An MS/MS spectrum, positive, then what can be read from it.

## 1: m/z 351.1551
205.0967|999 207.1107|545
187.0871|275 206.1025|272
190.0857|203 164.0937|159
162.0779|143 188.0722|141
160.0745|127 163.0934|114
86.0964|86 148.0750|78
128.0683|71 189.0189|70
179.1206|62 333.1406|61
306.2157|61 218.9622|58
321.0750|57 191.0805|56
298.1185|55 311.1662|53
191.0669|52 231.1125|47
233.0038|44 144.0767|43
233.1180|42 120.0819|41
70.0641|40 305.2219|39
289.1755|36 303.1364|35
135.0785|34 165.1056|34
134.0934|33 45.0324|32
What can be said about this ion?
Mass differences fit C6H10O4 to 205.0967. Best ion formula, uncertain: C17H23N2O6+. Elutes at 17.3 min.

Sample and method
Species: Homo sapiens
MS platform: 6545 Q-TOF LC/MS
Project: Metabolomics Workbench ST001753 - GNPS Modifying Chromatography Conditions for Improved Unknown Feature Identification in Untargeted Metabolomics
Keywords: GNPS
